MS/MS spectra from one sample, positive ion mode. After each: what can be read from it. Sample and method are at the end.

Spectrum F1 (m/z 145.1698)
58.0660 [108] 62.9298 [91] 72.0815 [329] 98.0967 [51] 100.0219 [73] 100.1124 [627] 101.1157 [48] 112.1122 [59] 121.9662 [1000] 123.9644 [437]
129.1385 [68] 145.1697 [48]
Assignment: C8H21N2+; most likely C8H20N2 as [M+H]+. No structure assigned. Some main peaks are unassigned, so the spectrum may be mixed. The spectrum may be mixed. Observed at 108 s. Energy setting: 30.

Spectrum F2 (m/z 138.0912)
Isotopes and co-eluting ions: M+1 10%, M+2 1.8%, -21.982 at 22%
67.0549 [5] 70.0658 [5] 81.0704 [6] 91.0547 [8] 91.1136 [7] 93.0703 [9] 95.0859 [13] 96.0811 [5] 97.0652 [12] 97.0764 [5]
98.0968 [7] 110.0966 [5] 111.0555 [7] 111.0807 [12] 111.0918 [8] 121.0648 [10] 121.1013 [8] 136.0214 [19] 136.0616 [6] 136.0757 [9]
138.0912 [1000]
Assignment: Ion formula C8H12NO+; adduct and structure open. Estimated probability 0.98. Observed at 109 s. Energy setting: 30.
Fragment ions: 67.0549 C5H7+ (loss of C3H5NO) | 70.0658 C4H8N+ (loss of C4H4O) | 81.0704 C6H9+ (loss of C2H3NO) | 91.0547 C7H7+ (loss of CH5NO) | 93.0703 C7H9+ (loss of CH3NO) | 95.0859 C7H11+ (loss of HNCO) | 96.0811 C6H10N+ (loss of C2H2O) | 97.0652 C6H9O+ (loss of C2H3N) | 110.0966 C7H12N+ (loss of CO) | 111.0807 C7H11O+ (loss of HCN) | 121.0648 C8H9O+ (loss of NH3) | 138.0912 C8H12NO+ (precursor)

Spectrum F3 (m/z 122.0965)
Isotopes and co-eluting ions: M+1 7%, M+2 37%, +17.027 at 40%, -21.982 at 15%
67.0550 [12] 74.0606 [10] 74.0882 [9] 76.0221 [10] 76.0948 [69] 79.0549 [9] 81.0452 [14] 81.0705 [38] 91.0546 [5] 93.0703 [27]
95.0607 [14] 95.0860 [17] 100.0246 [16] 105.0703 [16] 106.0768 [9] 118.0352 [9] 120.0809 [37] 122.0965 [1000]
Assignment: Tentative composition C8H12N+. This ion alone may not settle the call. Observed at 109 s. Energy setting: 30.

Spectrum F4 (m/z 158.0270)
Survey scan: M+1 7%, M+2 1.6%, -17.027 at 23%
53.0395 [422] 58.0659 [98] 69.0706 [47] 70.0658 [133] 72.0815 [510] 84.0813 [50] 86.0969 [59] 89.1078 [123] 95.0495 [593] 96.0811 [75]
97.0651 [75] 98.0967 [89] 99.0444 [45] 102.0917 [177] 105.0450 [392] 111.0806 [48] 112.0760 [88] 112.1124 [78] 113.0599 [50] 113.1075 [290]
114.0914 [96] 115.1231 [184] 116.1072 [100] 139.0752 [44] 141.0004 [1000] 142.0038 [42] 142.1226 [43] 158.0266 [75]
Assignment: Likely Benzenesulfonamide, NS(=O)(=O)c1ccccc1 or a close isomer (C6H7NO2S, [M+H]+). Estimated probability 0.76. Observed at 110 s. Energy setting: 30.
Ranked candidates for C6H7NO2S [M+H]+: Benzenesulfonamide, NS(=O)(=O)c1ccccc1, p=31% | other, p=69%
Fragment ions: 53.0395 C4H5+ | 58.0659 C3H8N+ (loss of C3O2S) | 70.0658 C4H8N+ (loss of C2O2S) | 95.0495 C6H7O+ (loss of HNOS) | 99.0444 C5H7O2+ (loss of CHNS) | 141.0004 C6H5O2S+ (loss of NH3) | 158.0266 C6H8NO2S+ (precursor)

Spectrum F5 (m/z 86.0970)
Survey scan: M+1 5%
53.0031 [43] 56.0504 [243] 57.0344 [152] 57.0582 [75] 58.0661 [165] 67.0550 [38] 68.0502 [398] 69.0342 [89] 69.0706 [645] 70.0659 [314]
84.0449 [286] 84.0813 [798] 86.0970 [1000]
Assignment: C5H12N+; most likely C5H11N as [M+H]+. No structure assigned. Observed at 111 s. Energy setting: 30.

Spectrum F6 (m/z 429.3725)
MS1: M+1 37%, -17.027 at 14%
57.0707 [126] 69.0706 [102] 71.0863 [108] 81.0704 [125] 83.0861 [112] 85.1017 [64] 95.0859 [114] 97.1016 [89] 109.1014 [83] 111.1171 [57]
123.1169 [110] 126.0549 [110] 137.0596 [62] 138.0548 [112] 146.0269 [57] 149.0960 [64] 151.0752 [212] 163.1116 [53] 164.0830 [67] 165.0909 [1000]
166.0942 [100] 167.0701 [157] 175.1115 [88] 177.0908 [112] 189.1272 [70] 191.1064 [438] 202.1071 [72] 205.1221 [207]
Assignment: Tentative composition C29H49O2+. Estimated probability 0.54. Observed at 114 s. Energy setting: 30.
Ranked candidates: Cc1c(C)c2c(c(C)c1O)C=CC(C)(CCCC(C)CCCC(C)CCCC(C)C)O2 as [M+H]+, p=30% | Cc1c(O)c(C)c2c(c1CO)OC(C)(CCCC(C)CCCC(C)CCCC(C)C)CC2 as [M+H-H2O]+, p=5% | Cc1c(C)c2c(c(C)c1O)CCC(C)(CCCC(C)CCCC(C)CCCC(C)(C)O)O2 as [M+H-H2O]+, p=4% | other, p=61%
Fragment ions: 57.0707 C4H9+ | 69.0706 C5H9+ | 71.0863 C5H11+ | 81.0704 C6H9+ | 83.0861 C6H11+ | 85.1017 C6H13+ | 95.0859 C7H11+ | 97.1016 C7H13+ | 109.1014 C8H13+ | 111.1171 C8H15+ | 123.1169 C9H15+ | 137.0596 C8H9O2+ | 149.0960 C10H13O+ | 151.0752 C9H11O2+ | 163.1116 C11H15O+ | 165.0909 C10H13O2+ | 175.1115 C12H15O+ | 177.0908 C11H13O2+ | 189.1272 C13H17O+ | 191.1064 C12H15O2+ | 205.1221 C13H17O2+

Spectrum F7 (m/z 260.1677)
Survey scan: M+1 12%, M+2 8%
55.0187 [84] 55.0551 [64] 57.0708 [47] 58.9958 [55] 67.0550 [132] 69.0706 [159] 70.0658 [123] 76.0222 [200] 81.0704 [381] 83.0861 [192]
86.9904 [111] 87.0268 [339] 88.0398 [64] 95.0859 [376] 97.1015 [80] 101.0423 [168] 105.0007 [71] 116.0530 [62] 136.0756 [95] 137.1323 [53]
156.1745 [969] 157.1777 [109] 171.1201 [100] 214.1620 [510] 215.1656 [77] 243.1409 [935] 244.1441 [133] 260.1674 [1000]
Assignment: Tentatively 2-nonyl-1,3-thiazolidine-4-carboxylic acid, CCCCCCCCCC1NC(C(=O)O)CS1 (C13H25NO2S, [M+H]+). Estimated probability 0.57. Observed at 114 s. Energy setting: 30.
Ranked candidates for C13H25NO2S [M+H]+: 2-nonyl-1,3-thiazolidine-4-carboxylic acid, CCCCCCCCCC1NC(C(=O)O)CS1, p=57% | other, p=43%
Fragment ions: 55.0187 C3H3O+ | 55.0551 C4H7+ | 57.0708 C4H9+ | 58.9958 C2H3S+ | 67.0550 C5H7+ | 69.0706 C5H9+ | 70.0658 C4H8N+ | 76.0222 C2H6NS+ | 81.0704 C6H9+ | 83.0861 C6H11+ | 86.9904 C3H3OS+ | 87.0268 C4H7S+ | 88.0398 C3H6NO2+ | 95.0859 C7H11+ | 97.1015 C7H13+ | 101.0423 C5H9S+ | 105.0007 C3H5O2S+ | 116.0530 C5H10NS+ | 136.0756 C8H10NO+ | 137.1323 C10H17+ | 156.1745 C10H22N+ | 171.1201 C10H19S+ (loss of C3H7NO2) | 214.1620 C12H24NS+ (loss of CH2O2) | 243.1409 C13H23O2S+ (loss of NH3) | 260.1674 C13H26NO2S+ (precursor)

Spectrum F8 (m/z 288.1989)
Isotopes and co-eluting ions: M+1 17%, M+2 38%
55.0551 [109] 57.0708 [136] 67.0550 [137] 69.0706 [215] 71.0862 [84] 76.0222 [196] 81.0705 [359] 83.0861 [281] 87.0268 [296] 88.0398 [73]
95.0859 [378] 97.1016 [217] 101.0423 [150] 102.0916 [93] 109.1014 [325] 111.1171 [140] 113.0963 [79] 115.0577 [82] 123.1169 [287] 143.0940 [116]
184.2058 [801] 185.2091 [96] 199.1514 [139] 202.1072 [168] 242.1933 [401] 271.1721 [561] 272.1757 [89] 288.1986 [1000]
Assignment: [M+H]+ of C15H29NO2S; a weak lead is 2-undecyl-1,3-thiazolidine-4-carboxylic Acid, CCCCCCCCCCCC1NC(C(=O)O)CS1 or something close to it. Estimated probability 0.56. Observed at 115 s. Energy setting: 30.
Ranked candidates for C15H29NO2S [M+H]+: 2-undecyl-1,3-thiazolidine-4-carboxylic Acid, CCCCCCCCCCCC1NC(C(=O)O)CS1, p=56% | 2-undecan-2-yl-1,3-thiazolidine-4-carboxylic acid, CCCCCCCCCC(C)C1NC(C(=O)O)CS1, p=10% | other, p=34%
Fragment ions: 55.0551 C4H7+ | 57.0708 C4H9+ | 67.0550 C5H7+ | 69.0706 C5H9+ | 71.0862 C5H11+ | 76.0222 C2H6NS+ | 81.0705 C6H9+ | 83.0861 C6H11+ | 87.0268 C4H7S+ | 88.0398 C3H6NO2+ | 95.0859 C7H11+ | 97.1016 C7H13+ | 101.0423 C5H9S+ | 102.0916 C5H12NO+ | 109.1014 C8H13+ | 111.1171 C8H15+ | 113.0963 C7H13O+ | 115.0577 C6H11S+ | 123.1169 C9H15+ | 184.2058 C12H26N+ | 199.1514 C12H23S+ (loss of C3H7NO2) | 242.1933 C14H28NS+ (loss of CH2O2) | 271.1721 C15H27O2S+ (loss of NH3) | 288.1986 C15H30NO2S+ (precursor)

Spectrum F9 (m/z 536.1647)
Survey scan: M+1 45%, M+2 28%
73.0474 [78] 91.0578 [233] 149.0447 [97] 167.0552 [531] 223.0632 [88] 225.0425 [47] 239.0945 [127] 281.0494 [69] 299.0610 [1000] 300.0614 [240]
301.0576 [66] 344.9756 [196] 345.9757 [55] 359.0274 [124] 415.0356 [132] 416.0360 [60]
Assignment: Likely siloxane background ion. Estimated probability 0.95. Observed at 116 s. Energy setting: 30.

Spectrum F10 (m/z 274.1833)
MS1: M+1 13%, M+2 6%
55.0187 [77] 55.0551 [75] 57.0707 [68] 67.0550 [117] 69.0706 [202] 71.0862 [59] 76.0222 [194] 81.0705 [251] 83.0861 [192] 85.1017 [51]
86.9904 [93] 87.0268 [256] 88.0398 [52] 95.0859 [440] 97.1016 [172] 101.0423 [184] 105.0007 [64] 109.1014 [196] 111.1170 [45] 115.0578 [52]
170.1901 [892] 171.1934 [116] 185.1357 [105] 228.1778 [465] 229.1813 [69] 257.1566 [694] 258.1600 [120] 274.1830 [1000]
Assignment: [M+H]+ of C14H27NO2S; a weak lead is 2-decyl-1,3-thiazolidine-4-carboxylic acid, CCCCCCCCCCC1NC(C(=O)O)CS1 or something close to it. Class: Carboxylic acids and derivatives. Estimated probability 0.58. Observed at 116 s. Energy setting: 30.
Ranked candidates for C14H27NO2S [M+H]+: 2-decyl-1,3-thiazolidine-4-carboxylic acid, CCCCCCCCCCC1NC(C(=O)O)CS1, p=58% | other, p=42%
Fragment ions: 55.0187 C3H3O+ | 55.0551 C4H7+ | 57.0707 C4H9+ | 67.0550 C5H7+ | 69.0706 C5H9+ | 71.0862 C5H11+ | 76.0222 C2H6NS+ | 81.0705 C6H9+ | 83.0861 C6H11+ | 85.1017 C6H13+ | 86.9904 C3H3OS+ | 87.0268 C4H7S+ | 88.0398 C3H6NO2+ | 95.0859 C7H11+ | 97.1016 C7H13+ | 101.0423 C5H9S+ | 105.0007 C3H5O2S+ | 109.1014 C8H13+ | 111.1170 C8H15+ | 115.0578 C6H11S+ | 170.1901 C11H24N+ | 185.1357 C11H21S+ (loss of C3H7NO2) | 228.1778 C13H26NS+ (loss of CH2O2) | 257.1566 C14H25O2S+ (loss of NH3) | 274.1830 C14H28NO2S+ (precursor)

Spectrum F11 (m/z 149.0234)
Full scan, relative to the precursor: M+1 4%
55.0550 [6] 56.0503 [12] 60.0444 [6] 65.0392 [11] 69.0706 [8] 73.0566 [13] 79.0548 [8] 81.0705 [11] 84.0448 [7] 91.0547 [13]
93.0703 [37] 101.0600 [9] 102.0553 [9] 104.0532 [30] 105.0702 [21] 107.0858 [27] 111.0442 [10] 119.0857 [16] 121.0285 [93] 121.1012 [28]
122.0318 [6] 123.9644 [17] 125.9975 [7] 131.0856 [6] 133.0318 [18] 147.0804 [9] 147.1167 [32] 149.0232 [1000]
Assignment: Tentative composition C8H5O3+. Observed at 116 s. Energy setting: 30.

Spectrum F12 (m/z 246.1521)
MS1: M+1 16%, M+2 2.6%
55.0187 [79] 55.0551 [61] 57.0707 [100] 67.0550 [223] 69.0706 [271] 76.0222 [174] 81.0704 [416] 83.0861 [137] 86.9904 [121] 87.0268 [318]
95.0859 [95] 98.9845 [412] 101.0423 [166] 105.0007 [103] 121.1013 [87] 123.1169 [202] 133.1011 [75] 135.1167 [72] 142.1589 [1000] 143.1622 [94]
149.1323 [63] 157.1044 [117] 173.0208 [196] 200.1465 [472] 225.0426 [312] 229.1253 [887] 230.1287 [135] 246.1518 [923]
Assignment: Tentatively 2-octyl-1,3-thiazolidine-4-carboxylic acid, CCCCCCCCC1NC(C(=O)O)CS1 (C12H23NO2S, [M+H]+). Estimated probability 0.68. Observed at 118 s. Energy setting: 30.
Ranked candidates for C12H23NO2S [M+H]+: 2-octyl-1,3-thiazolidine-4-carboxylic acid, CCCCCCCCC1NC(C(=O)O)CS1, p=68% | other, p=32%
Fragment ions: 55.0187 C3H3O+ | 55.0551 C4H7+ | 57.0707 C4H9+ | 67.0550 C5H7+ | 69.0706 C5H9+ | 76.0222 C2H6NS+ | 81.0704 C6H9+ | 83.0861 C6H11+ | 86.9904 C3H3OS+ | 87.0268 C4H7S+ | 95.0859 C7H11+ | 101.0423 C5H9S+ | 105.0007 C3H5O2S+ | 121.1013 C9H13+ | 123.1169 C9H15+ | 133.1011 C10H13+ | 135.1167 C10H15+ | 142.1589 C9H20N+ | 149.1323 C11H17+ (loss of CH7NO2S) | 157.1044 C9H17S+ (loss of C3H7NO2) | 200.1465 C11H22NS+ (loss of CH2O2) | 229.1253 C12H21O2S+ (loss of NH3) | 246.1518 C12H24NO2S+ (precursor)

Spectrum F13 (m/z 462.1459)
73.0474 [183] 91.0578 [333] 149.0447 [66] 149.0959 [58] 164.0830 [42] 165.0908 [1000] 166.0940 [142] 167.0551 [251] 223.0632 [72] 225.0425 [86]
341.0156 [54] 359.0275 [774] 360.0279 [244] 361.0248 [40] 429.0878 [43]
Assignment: Likely siloxane background ion. Estimated probability 0.95. The spectrum may be mixed. Observed at 119 s. Energy setting: 30.

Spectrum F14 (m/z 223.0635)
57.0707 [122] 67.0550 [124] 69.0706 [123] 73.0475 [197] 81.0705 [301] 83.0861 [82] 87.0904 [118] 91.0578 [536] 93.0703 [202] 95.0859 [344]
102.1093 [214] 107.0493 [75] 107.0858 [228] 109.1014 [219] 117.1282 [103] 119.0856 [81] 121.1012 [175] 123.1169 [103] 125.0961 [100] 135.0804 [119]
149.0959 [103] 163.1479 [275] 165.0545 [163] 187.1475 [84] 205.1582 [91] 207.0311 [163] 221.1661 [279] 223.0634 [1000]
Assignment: By mass alone: 119.0856 C9H11+, 107.0858 C8H11+, 107.0493 C7H7O+, 95.0859 C7H11+, 93.0703 C7H9+, 83.0861 C6H11+, 81.0705 C6H9+, 69.0706 C5H9+, 67.0550 C5H7+, 57.0707 C4H9+. No confident formula. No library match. Observed at 119 s. Energy setting: 30.

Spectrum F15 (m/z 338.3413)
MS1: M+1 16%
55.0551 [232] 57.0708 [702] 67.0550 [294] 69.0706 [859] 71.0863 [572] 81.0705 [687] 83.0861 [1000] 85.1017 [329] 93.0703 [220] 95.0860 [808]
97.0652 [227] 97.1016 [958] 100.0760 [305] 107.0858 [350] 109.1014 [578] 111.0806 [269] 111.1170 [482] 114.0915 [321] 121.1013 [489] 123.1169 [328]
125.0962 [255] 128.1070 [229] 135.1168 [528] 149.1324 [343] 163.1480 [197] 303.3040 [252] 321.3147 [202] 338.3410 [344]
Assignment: C22H44NO+; most likely C22H43NO as [M+H]+. No structure assigned. Class: Fatty Acyls. Estimated probability 0.93. Observed at 120 s. Energy setting: 30.
Fragment ions: 55.0551 C4H7+ | 57.0708 C4H9+ | 67.0550 C5H7+ | 69.0706 C5H9+ | 71.0863 C5H11+ | 81.0705 C6H9+ | 83.0861 C6H11+ | 85.1017 C6H13+ | 93.0703 C7H9+ | 95.0860 C7H11+ | 97.0652 C6H9O+ | 97.1016 C7H13+ | 100.0760 C5H10NO+ | 107.0858 C8H11+ | 109.1014 C8H13+ | 111.0806 C7H11O+ | 111.1170 C8H15+ | 114.0915 C6H12NO+ | 121.1013 C9H13+ | 123.1169 C9H15+ | 125.0962 C8H13O+ | 128.1070 C7H14NO+ | 135.1168 C10H15+ | 149.1324 C11H17+ | 163.1480 C12H19+ | 303.3040 C22H39+ (loss of H2O + NH3) | 321.3147 C22H41O+ (loss of NH3) | 338.3410 C22H44NO+ (precursor)

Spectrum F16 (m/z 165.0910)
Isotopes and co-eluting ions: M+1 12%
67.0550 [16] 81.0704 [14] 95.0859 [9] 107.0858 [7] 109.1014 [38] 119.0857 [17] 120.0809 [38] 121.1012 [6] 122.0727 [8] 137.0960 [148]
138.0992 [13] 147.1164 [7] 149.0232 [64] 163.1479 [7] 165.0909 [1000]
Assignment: Losses from the precursor: CO to 137.0960, CH2O2 to 119.0857. By mass alone: 120.0809 C8H10N+, 119.0857 C9H11+, 109.1014 C8H13+, 95.0859 C7H11+, 81.0704 C6H9+, 67.0550 C5H7+. Possible markers: 120.0809 (phenylalanine immonium). No confident formula. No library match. Observed at 121 s. Energy setting: 30.

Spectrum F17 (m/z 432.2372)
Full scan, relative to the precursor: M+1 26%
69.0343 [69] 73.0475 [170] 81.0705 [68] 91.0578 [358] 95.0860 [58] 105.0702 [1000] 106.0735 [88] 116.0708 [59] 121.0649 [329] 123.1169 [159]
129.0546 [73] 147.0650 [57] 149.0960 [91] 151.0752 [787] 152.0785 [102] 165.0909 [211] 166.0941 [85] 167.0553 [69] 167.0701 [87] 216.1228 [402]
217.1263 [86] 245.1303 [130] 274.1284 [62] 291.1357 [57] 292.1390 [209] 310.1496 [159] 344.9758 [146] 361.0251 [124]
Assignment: By mass alone: 123.1169 C9H15+, 116.0708 C5H10NO2+, 105.0702 C8H9+, 95.0860 C7H11+, 81.0705 C6H9+, 69.0343 C4H5O+. No confident formula. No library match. Observed at 126 s. Energy setting: 30.

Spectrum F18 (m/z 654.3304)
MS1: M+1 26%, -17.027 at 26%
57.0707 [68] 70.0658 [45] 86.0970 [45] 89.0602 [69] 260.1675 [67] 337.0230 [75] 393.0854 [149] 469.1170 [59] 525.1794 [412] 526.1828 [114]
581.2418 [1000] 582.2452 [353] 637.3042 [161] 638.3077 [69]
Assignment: Losses from the precursor: NH3 to 637.3042. By mass alone: 89.0602 C4H9O2+, 57.0707 C4H9+. No confident formula. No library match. Observed at 133 s. Energy setting: 30.

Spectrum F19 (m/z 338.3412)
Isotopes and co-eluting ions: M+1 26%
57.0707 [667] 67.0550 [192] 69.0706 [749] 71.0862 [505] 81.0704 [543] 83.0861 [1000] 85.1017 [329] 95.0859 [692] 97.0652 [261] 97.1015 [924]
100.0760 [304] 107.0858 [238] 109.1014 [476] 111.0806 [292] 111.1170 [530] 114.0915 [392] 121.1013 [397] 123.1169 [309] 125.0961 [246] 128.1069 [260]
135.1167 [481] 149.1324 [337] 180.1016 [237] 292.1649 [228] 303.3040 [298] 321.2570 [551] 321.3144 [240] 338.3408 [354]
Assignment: C22H44NO+; most likely C22H43NO as [M+H]+. No structure assigned. Class: Fatty Acyls. Estimated probability 0.93. Observed at 133 s. Energy setting: 30.
Fragment ions: 57.0707 C4H9+ | 67.0550 C5H7+ | 69.0706 C5H9+ | 71.0862 C5H11+ | 81.0704 C6H9+ | 83.0861 C6H11+ | 85.1017 C6H13+ | 95.0859 C7H11+ | 97.0652 C6H9O+ | 97.1015 C7H13+ | 100.0760 C5H10NO+ | 107.0858 C8H11+ | 109.1014 C8H13+ | 111.0806 C7H11O+ | 111.1170 C8H15+ | 114.0915 C6H12NO+ | 121.1013 C9H13+ | 123.1169 C9H15+ | 125.0961 C8H13O+ | 128.1069 C7H14NO+ | 135.1167 C10H15+ | 149.1324 C11H17+ | 303.3040 C22H39+ (loss of H2O + NH3) | 321.3144 C22H41O+ (loss of NH3) | 338.3408 C22H44NO+ (precursor)

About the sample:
Sample origin: Mus musculus gut microbiota
Acquired on: Thermo Q Exactive Orbitrap
Run details: material: culture medium of fecal microbiota; method: HILIC positive mode; time: 24 h; treatment: 13C-inulin; dose: 4 g/L; matrix: Media
Project: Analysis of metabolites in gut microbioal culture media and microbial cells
